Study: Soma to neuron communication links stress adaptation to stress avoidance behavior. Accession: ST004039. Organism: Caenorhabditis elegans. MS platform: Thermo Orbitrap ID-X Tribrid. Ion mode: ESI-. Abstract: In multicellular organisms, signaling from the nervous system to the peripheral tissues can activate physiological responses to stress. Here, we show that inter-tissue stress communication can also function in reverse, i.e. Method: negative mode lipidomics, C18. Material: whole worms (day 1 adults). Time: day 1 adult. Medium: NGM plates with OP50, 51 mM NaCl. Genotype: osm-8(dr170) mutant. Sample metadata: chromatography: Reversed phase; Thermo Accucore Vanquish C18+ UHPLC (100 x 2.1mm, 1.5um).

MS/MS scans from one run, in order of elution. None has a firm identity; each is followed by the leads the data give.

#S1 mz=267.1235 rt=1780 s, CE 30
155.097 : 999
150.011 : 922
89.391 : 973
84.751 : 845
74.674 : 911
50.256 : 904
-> Tentative composition C14H19O5-. This ion alone may not settle the call. The spectrum may be mixed.

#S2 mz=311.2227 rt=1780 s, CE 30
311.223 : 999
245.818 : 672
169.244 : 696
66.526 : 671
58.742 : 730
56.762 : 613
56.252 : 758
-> Tentative composition C18H31O4-. This ion alone may not settle the call. Some main peaks are unassigned, so the spectrum may be mixed. The spectrum may be mixed.

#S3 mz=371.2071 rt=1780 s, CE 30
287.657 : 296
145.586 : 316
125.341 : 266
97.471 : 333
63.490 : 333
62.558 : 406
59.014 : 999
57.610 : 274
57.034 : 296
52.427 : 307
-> The ion is C19H31O7-. A better scan would help confirm this. Some main peaks are unassigned, so the spectrum may be mixed. The spectrum may be mixed.

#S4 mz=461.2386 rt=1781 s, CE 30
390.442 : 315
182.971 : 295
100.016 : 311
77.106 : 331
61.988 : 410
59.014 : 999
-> Tentative composition C22H37O10-. Some main peaks are unassigned, so the spectrum may be mixed. The spectrum may be mixed.

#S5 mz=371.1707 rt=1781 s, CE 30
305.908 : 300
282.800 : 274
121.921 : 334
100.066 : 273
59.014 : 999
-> Tentative composition C18H27O8-. Some main peaks are unassigned, so the spectrum may be mixed. The spectrum may be mixed.

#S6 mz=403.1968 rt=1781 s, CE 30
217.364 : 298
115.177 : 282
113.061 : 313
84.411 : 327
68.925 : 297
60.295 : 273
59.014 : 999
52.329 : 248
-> The ion is C19H31O9-. Some main peaks are unassigned, so the spectrum may be mixed. The spectrum may be mixed.

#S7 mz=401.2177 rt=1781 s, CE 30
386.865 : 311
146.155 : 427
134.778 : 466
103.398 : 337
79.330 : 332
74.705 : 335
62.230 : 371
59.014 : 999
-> Tentative composition C20H33O8-. Some main peaks are unassigned, so the spectrum may be mixed. The spectrum may be mixed.

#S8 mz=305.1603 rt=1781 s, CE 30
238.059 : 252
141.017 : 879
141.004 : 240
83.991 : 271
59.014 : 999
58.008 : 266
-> Tentative composition C14H25O7-. A better scan would help confirm this. Some main peaks are unassigned, so the spectrum may be mixed. The spectrum may be mixed.

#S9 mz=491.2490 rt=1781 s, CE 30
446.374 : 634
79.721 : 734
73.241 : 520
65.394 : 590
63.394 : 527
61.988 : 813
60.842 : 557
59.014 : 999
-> Tentative composition C23H39O11-. A better scan would help confirm this. Some main peaks are unassigned, so the spectrum may be mixed. The spectrum may be mixed.

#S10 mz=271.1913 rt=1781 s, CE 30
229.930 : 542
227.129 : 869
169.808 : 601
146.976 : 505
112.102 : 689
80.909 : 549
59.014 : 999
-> Tentative composition C15H27O4-. The spectrum may be mixed.

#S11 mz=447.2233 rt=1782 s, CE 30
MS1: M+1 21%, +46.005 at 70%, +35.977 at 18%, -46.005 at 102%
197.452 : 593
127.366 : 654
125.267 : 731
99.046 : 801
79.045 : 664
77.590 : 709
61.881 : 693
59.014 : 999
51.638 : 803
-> Tentative composition C21H35O10-. Some main peaks are unassigned, so the spectrum may be mixed.

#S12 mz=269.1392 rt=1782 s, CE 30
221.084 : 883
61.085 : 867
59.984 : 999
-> Tentative composition C14H21O5-. A better scan would help confirm this. The spectrum may be mixed.

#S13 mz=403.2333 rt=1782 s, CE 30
291.113 : 267
74.269 : 239
59.014 : 999 C2H3O2-
-> The ion is C20H35O8-. A better scan would help confirm this. The spectrum may be mixed.

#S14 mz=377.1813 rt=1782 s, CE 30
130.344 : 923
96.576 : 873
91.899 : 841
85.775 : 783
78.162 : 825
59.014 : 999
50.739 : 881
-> Tentative composition C17H29O9-. A better scan would help confirm this. Some main peaks are unassigned, so the spectrum may be mixed. The spectrum may be mixed.

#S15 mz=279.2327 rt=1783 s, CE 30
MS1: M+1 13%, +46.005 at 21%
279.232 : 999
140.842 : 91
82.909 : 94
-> The ion is C18H31O2-. A better scan would help confirm this.
